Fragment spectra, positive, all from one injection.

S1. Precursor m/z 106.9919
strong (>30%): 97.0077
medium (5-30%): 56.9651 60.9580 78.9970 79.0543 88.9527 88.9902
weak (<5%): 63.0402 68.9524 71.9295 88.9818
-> Probably not a sample metabolite as such: aluminium adduct ion, AlCH4O4+. Confidence 0.80. The spectrum may be mixed. RT 2.9 min. Energy setting: 40.

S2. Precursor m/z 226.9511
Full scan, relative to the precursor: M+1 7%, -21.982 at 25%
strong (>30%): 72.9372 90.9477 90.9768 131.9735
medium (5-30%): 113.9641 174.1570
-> Likely inorganic or metal-containing ion. Confidence 0.80. RT 2.8 min. Energy setting: 40.

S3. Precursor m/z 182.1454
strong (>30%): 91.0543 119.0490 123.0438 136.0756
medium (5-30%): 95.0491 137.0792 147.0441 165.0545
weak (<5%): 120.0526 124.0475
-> No annotation. The spectrum may be mixed. RT 3.4 min. Energy setting: 40.

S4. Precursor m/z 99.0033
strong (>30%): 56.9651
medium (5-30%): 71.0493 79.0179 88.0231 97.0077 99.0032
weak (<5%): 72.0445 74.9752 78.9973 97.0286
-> Unknown. The spectrum may be mixed. RT 2.8 min. Energy setting: 40.

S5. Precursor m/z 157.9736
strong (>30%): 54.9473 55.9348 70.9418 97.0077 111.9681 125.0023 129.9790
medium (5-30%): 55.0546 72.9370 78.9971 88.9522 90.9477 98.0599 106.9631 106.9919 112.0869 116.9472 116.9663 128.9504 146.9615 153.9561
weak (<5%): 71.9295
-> Likely inorganic or metal-containing ion. Confidence 0.80. The spectrum may be mixed. RT 2.7 min. Energy setting: 40.

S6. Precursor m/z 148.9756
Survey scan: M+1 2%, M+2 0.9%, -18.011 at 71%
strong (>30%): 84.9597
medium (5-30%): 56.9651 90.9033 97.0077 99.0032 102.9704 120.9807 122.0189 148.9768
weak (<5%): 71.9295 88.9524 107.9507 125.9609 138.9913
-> Likely inorganic or metal-containing ion. Confidence 0.80. RT 2.8 min. Energy setting: 40.

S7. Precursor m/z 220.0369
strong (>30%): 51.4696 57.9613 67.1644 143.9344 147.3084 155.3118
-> Ion formula probably C9H11KNO3+. Another ion of the same compound would help confirm this. Some main peaks are unassigned, so the spectrum may be mixed. RT 3.4 min. Energy setting: 40.

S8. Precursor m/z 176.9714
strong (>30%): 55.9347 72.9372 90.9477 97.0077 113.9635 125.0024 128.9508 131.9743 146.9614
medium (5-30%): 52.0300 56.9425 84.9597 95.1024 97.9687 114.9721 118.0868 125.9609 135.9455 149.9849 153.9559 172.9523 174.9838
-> Likely inorganic or metal-containing ion. Confidence 0.80. The spectrum may be mixed. RT 2.9 min. Energy setting: 40.

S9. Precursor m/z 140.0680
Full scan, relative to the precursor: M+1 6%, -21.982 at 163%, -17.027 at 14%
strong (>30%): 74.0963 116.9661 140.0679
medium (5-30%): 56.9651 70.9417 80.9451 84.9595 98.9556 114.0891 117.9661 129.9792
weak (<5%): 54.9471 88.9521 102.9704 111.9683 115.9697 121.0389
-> Likely inorganic or metal-containing ion. Confidence 0.80. RT 3.1 min. Energy setting: 40.

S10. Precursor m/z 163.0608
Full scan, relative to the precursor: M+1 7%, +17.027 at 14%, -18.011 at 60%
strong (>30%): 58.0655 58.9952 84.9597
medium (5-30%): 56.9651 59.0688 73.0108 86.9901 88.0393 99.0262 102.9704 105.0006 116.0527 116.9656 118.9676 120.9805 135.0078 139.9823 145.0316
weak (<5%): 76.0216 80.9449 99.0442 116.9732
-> Unassigned. RT 2.9 min. Energy setting: 40.

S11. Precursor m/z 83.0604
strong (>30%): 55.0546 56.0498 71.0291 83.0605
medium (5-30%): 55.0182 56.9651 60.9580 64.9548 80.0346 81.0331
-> C4H7N2+; most likely C4H6N2 as [M+H]+. No structure assigned. The spectrum may be mixed. RT 2.9 min. Energy setting: 40.

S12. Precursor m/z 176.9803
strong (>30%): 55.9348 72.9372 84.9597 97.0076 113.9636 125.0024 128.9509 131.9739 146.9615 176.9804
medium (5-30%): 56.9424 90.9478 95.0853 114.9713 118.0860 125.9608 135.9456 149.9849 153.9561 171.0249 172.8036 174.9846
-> Likely inorganic or metal-containing ion. Confidence 0.80. The spectrum may be mixed. RT 3.0 min. Energy setting: 40.

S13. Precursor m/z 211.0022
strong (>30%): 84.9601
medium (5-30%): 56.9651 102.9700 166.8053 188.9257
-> Likely inorganic or metal-containing ion. Confidence 0.80. The spectrum may be mixed. RT 2.9 min. Energy setting: 40.

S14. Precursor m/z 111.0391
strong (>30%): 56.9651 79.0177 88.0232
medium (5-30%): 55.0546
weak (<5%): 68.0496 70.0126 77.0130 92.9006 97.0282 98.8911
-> Unassigned. The spectrum may be mixed. RT 3.4 min. Energy setting: 40.

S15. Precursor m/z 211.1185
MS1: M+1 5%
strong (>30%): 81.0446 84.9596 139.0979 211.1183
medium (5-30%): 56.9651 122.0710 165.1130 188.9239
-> Ion formula probably C9H15N4O2+. This spectrum alone may not be enough to confirm it. Confidence 0.80. RT 3.3 min. Energy setting: 40.
Fragment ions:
- 211.1183: precursor
- 165.1130: C8H13N4+
- 139.0979: C6H11N4+
- 122.0710: C6H8N3+
- 81.0446: C4H5N2+
Candidates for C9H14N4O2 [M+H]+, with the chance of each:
- 0.14 Cc1ncc(CNC(=O)C(C)O)c(N)n1 (in silico)
- 0.86 not listed

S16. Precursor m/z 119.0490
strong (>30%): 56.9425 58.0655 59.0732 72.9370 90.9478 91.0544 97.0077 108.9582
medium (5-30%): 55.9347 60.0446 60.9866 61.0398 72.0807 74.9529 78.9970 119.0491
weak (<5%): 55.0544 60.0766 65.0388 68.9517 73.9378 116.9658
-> The ion is C8H7O+. Another ion of the same compound would help confirm this. The spectrum may be mixed. RT 3.4 min. Energy setting: 40.

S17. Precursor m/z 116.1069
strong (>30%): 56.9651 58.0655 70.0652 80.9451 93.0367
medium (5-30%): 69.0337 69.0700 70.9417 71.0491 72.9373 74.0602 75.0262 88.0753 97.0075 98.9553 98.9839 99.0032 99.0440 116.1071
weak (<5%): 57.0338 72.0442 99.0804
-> The ion is C6H14NO+. The spectrum may be mixed. RT 3.1 min. Energy setting: 40.

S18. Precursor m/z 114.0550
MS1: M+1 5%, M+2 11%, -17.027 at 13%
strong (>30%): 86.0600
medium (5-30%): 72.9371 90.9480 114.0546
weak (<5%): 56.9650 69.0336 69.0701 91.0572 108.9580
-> C5H8NO2+; most likely C5H7NO2 as [M+H]+. No structure assigned. Confidence 0.80. RT 3.0 min. Energy setting: 40.
Fragment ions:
- 114.0546: precursor
- 86.0600: C4H8NO+
Candidates, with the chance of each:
- 0.20 Glutarimide, O=C1CCCC(=O)N1 as [M+H]+
- 0.07 3-methyl-1H-pyrrole-2,5-diol, Cc1cc(O)[nH]c1O as [M+H]+
- 0.04 5-aminolevulinic acid, NCC(=O)CCC(=O)O as [M+H-H2O]+
- 0.69 not listed

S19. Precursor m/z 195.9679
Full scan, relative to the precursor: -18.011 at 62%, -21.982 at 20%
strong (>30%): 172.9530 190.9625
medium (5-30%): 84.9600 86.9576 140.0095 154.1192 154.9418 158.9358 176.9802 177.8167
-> Likely inorganic or metal-containing ion. Confidence 0.80. RT 2.7 min. Energy setting: 40.

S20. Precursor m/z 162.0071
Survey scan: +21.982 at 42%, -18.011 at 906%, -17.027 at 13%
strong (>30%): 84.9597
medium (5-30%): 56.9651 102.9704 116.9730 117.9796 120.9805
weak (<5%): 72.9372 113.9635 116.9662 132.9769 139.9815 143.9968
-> Likely inorganic or metal-containing ion. Confidence 0.80. RT 3.4 min. Energy setting: 40.

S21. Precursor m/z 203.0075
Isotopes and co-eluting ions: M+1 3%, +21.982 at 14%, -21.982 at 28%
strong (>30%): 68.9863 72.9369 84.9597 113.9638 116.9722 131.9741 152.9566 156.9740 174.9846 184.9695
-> Likely inorganic or metal-containing ion. Confidence 0.65. RT 2.8 min. Energy setting: 40.

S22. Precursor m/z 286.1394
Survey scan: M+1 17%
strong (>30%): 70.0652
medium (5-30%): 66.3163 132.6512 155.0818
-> Ion formula probably C12H20N3O5+. A better scan would help confirm this. Confidence 0.86. RT 3.1 min. Energy setting: 40.
Fragment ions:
- 155.0818: C7H11N2O2+
- 70.0652: C4H8N+
Candidates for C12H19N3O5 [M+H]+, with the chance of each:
- 0.35 Glycyl-prolyl-hydroxyproline, NCC(=O)N1CCCC1C(=O)N1CC(O)CC1C(=O)O
- 0.13 Gly-Pro-Hyp, NCC(=O)N1CCCC1C(=O)N1CCC(O)C1C(=O)O
- 0.52 not listed

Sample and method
Organism or sample type: Canis lupus familiaris
Acquired on: Thermo Q Exactive Orbitrap
Material: serum
This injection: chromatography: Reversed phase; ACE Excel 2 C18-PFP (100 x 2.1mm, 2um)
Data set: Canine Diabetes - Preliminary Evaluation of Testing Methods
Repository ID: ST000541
